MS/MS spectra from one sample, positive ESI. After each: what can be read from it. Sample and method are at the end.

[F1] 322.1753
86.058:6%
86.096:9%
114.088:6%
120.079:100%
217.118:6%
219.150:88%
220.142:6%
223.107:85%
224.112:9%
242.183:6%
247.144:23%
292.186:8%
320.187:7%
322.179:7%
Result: Peaks explained: 247.144 C14H19N2O2+, 223.107 C11H15N2O3+, 120.079 C8H10N+, 86.096 C5H12N+. Likely Val-Phe-Gly, CC(C)C(N)C(=O)NC(Cc1ccccc1)C(=O)NCC(=O)O or a close isomer (C16H23N3O4, [M+H]+). tR 1.2 min.
Candidates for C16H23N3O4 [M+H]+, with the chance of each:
- Val-Phe-Gly, CC(C)C(N)C(=O)NC(Cc1ccccc1)C(=O)NCC(=O)O, p=0.75
- not listed, p=0.25

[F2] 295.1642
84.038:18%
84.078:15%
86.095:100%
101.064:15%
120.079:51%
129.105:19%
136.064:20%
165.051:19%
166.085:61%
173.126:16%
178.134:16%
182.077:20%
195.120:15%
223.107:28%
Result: Assigned ions: 223.107 C11H15N2O3+, 166.085 C9H12NO2+, 120.079 C8H10N+, 86.095 C5H12N+. Ion formula probably C15H23N2O4+. tR 1.1 min.

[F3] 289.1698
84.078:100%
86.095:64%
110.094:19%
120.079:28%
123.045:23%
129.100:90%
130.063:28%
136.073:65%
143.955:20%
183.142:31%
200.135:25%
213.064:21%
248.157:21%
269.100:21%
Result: Small ions: 86.095 C5H12N+. Often a marker: 86.095 (leucine or isoleucine immonium); isomers are possible. tR 1.5 min.

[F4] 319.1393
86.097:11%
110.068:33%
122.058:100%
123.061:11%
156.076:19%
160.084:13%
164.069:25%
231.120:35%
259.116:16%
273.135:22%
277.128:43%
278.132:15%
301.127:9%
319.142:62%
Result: Neutral losses: C2H2O to 277.128, C2H4O2 to 259.116. Small ions: 86.097 C5H12N+. tR 1.3 min.

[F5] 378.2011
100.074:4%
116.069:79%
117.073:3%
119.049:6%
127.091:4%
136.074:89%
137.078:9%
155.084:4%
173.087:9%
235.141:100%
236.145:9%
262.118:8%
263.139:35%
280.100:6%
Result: Main product ions: 235.141 C13H19N2O2+, 136.074 C8H10NO+, 116.069 C5H10NO2+. [M+H]+ of C19H27N3O5; a weak lead is Tyr-Val-Pro, CC(C)C(NC(=O)C(N)Cc1ccc(O)cc1)C(=O)N1CCCC1C(=O)O or something close to it. tR 1.5 min.
Candidates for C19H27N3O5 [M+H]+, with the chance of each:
- Tyr-Val-Pro, CC(C)C(NC(=O)C(N)Cc1ccc(O)cc1)C(=O)N1CCCC1C(=O)O, p=0.68
- Val-Tyr-Pro, CC(C)C(N)C(=O)NC(Cc1ccc(O)cc1)C(=O)N1CCCC1C(=O)O, p=0.12
- not listed, p=0.20

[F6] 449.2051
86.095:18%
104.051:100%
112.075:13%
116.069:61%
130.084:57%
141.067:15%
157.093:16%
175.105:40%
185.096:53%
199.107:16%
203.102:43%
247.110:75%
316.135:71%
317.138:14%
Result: Main product ions: 247.110 C10H19N2O3S+, 203.102 C8H15N2O4+, 185.096 C13H13O+, 104.051 C4H10NS+. Likely CSCCC(NC(=O)C(NC(=O)C(N)C(C)O)C(C)O)C(=O)N1CCCC1C(=O)O or a close isomer (C18H32N4O7S, [M+H]+). Likely class: Carboxylic acids and derivatives. tR 1.6 min.
Candidates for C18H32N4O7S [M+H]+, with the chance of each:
- CSCCC(NC(=O)C(NC(=O)C(N)C(C)O)C(C)O)C(=O)N1CCCC1C(=O)O, p=0.76
- not listed, p=0.24

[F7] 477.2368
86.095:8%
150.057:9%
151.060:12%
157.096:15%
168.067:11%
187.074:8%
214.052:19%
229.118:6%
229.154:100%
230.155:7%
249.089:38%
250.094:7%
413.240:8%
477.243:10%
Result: Main product ions: 229.154 C11H21N2O3+, 214.052 C9H12NO3S+. Likely formula C20H36N4O7S ([M+H]+, ion C20H37N4O7S+). tR 1.6 min.
Candidates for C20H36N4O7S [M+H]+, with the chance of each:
- CCC(C)C(NC(=O)C1CCCN1C(=O)C(CCS(C)=O)NC(=O)C(N)C(C)O)C(=O)O (in silico), p=0.08
- CC(C)CC(NC(=O)C1CCCN1C(=O)C(CCS(C)=O)NC(=O)C(N)C(C)O)C(=O)O (in silico), p=0.03
- not listed, p=0.89

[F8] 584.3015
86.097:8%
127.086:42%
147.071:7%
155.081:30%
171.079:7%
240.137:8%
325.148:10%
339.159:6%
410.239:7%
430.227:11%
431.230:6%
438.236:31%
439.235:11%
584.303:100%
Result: Likely formula C25H41N7O9 ([M+H]+, ion C25H42N7O9+). This scan alone may not settle the call. tR 1.4 min.

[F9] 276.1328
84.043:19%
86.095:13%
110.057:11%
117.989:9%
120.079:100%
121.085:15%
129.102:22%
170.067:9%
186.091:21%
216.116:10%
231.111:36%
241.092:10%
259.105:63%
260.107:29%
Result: Neutral losses: NH3 to 259.105. Likely formula C14H17N3O3 ([M+H]+, ion C14H18N3O3+). This scan alone may not settle the call. tR 1.2 min.

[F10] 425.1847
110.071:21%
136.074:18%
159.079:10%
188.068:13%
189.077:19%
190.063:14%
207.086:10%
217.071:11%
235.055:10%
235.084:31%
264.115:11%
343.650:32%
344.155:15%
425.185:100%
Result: No confident match or formula. tR 1.4 min.

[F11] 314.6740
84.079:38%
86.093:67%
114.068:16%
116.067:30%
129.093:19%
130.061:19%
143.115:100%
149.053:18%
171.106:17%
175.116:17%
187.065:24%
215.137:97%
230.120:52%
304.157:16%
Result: Small ions: 84.079 C5H10N+. Often a marker: 84.079 (lysine or pipecolate immonium); isomers are possible. tR 1.1 min.

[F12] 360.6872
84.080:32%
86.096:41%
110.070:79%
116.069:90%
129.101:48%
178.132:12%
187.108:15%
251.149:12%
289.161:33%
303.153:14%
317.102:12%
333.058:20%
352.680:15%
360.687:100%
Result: Small ions: 116.069 C5H10NO2+, 86.096 C5H12N+, 84.080 C5H10N+. Often a marker: 86.096 (leucine or isoleucine immonium), 84.080 (lysine or pipecolate immonium); isomers are possible. tR 1.5 min.

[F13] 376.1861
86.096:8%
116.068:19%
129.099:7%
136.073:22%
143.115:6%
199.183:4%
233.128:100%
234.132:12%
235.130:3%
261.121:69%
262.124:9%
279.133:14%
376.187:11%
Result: Fragments: 279.133 C14H19N2O4+, 261.121 C14H17N2O3+, 233.128 C13H17N2O2+, 86.096 C5H12N+. Likely Pro-Tyr-Pro, O=C(NC(Cc1ccc(O)cc1)C(=O)N1CCCC1C(=O)O)C1CCCN1 or a close isomer (C19H25N3O5, [M+H]+). tR 1.1 min.
Candidates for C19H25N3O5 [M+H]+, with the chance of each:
- Pro-Tyr-Pro, O=C(NC(Cc1ccc(O)cc1)C(=O)N1CCCC1C(=O)O)C1CCCN1, p=0.72
- not listed, p=0.28

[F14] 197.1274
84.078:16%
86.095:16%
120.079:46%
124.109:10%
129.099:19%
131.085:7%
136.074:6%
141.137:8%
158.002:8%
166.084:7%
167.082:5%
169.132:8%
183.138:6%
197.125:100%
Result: Neutral losses: CO to 169.132, CH5N to 166.084. Composition C10H17N2O2+; not identified further. This scan alone may not settle the call. tR 1.1 min.
Candidates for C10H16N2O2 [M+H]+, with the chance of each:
- N-(2-oxoazepan-3-yl)but-2-enamide, CC=CC(=O)NC1CCCCNC1=O, p=0.13
- not listed, p=0.87

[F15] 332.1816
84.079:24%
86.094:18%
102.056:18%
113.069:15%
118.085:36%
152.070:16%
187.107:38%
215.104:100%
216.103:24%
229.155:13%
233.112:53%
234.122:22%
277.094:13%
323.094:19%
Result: Small ions: 152.070 C8H10NO2+, 118.085 C5H12NO2+, 84.079 C5H10N+. Often a marker: 84.079 (lysine or pipecolate immonium); isomers are possible. Candidate ion formulas, none certain: C14H26N3O6+ 0.10. tR 1.1 min.

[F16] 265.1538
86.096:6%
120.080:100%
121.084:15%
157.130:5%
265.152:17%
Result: Assigned ions: 120.080 C8H10N+, 86.096 C5H12N+. Likely Phenylalanylvaline, CC(C)C(NC(=O)C(N)Cc1ccccc1)C(=O)O or a close isomer (C14H20N2O3, [M+H]+). Likely class: Carboxylic acids and derivatives. tR 1.3 min.
Candidates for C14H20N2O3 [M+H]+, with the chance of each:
- Phenylalanylvaline, CC(C)C(NC(=O)C(N)Cc1ccccc1)C(=O)O, p=0.89
- not listed, p=0.11

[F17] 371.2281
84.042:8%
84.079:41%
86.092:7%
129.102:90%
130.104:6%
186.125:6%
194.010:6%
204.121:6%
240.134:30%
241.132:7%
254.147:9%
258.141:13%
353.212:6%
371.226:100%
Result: Ion formula probably C17H31N4O5+. This scan alone may not settle the call. tR 1.6 min.

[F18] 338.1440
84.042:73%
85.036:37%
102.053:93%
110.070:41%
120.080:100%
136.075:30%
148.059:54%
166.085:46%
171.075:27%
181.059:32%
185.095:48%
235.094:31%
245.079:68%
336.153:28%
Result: Small ions: 136.075 C8H10NO+, 120.080 C8H10N+, 102.053 C4H8NO2+. Often a marker: 136.075 (tyrosine immonium), 120.080 (phenylalanine immonium); isomers are possible. tR 1.1 min.

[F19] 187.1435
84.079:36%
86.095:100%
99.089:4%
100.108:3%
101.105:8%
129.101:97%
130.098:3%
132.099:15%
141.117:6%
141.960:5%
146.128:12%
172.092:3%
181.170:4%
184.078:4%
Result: Fragments: 129.101 C6H13N2O+, 86.095 C5H12N+, 84.079 C5H10N+. Likely formula C9H18N2O2 ([M+H]+, ion C9H19N2O2+). tR 1.3 min.

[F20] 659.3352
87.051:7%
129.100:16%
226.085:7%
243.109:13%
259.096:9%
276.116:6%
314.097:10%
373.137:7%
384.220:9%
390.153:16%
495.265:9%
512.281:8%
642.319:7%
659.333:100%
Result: Likely formula C27H46N8O11 ([M+H]+, ion C27H47N8O11+). This scan alone may not settle the call. tR 1.6 min.

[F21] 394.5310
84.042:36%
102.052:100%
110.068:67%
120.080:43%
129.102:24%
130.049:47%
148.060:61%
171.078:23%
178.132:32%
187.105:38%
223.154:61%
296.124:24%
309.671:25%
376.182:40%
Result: Small ions: 130.049 C5H8NO3+, 129.102 C6H13N2O+, 120.080 C8H10N+. Often a marker: 120.080 (phenylalanine immonium); isomers are possible. tR 1.3 min.

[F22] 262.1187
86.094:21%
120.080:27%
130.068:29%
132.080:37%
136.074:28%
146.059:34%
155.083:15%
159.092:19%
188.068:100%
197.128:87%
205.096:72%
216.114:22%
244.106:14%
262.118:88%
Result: Neutral losses: H2O to 244.106. Fragment formulas: 205.096 C11H13N2O2+, 188.068 C11H10NO2+, 132.080 C9H10N+. [M+H]+ of C13H15N3O3; a weak lead is Glycyl-tryptophan, NCC(=O)NC(Cc1c[nH]c2ccccc12)C(=O)O or something close to it. tR 1.3 min.
Candidates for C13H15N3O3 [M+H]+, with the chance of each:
- Glycyl-tryptophan, NCC(=O)NC(Cc1c[nH]c2ccccc12)C(=O)O, p=0.64
- not listed, p=0.36

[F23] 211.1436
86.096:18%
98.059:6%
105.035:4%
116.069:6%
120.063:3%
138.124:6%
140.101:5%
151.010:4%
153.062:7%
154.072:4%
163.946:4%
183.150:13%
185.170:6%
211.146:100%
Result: Small ions: 116.069 C5H10NO2+, 86.096 C5H12N+. Often a marker: 86.096 (leucine or isoleucine immonium); isomers are possible. tR 1.6 min.

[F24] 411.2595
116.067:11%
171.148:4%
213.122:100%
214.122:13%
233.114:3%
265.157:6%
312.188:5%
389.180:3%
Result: Assigned ions: 312.188 C15H26N3O4+, 213.122 C10H17N2O3+. Likely CC(C)C(N)C(=O)NC(C(=O)N1CCCC1C(=O)N1CCCC1C(=O)O)C(C)C or a close isomer (C20H34N4O5, [M+H]+). tR 1.7 min.
Candidates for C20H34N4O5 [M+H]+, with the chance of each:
- CC(C)C(N)C(=O)NC(C(=O)N1CCCC1C(=O)N1CCCC1C(=O)O)C(C)C, p=0.73
- not listed, p=0.27

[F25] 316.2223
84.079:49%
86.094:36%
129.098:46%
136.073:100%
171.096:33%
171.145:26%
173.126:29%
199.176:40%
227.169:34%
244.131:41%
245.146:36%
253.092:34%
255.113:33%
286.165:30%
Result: Ion formula probably C15H30N3O4+. This scan alone may not settle the call. Some main peaks are unassigned, so the spectrum may be mixed. tR 1.7 min.

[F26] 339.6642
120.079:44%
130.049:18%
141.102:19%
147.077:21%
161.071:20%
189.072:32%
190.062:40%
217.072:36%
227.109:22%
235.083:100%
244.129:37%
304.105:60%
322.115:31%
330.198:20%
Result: Small ions: 130.049 C5H8NO3+. tR 1.5 min.

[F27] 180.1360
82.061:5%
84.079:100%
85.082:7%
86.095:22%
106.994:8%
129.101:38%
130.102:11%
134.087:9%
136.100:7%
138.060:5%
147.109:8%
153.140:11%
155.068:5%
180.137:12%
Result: Small ions: 86.095 C5H12N+, 84.079 C5H10N+. Often a marker: 86.095 (leucine or isoleucine immonium), 84.079 (lysine or pipecolate immonium); isomers are possible. tR 1.1 min.

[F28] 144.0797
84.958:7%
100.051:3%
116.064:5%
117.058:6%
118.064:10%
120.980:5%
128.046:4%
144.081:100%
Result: Ion formula probably C10H10N+. This scan alone may not settle the call. tR 1.4 min.

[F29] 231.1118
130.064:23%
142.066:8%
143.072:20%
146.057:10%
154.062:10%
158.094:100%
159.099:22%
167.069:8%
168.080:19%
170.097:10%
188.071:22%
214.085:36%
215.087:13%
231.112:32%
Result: [M+H]+ of C13H14N2O2, probably Tetrahydroharman-3-carboxylic acid, CC1NC(C(=O)O)Cc2c1[nH]c1ccccc21. This scan alone may not settle the call. tR 1.6 min.
Candidates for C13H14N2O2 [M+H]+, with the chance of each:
- Tetrahydroharman-3-carboxylic acid, CC1NC(C(=O)O)Cc2c1[nH]c1ccccc21, p=0.80
- not listed, p=0.20

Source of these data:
Mass spectrometer: maXis
Run type: blank
Method: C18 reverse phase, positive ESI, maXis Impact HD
Project: HMP cultures full set
Accession: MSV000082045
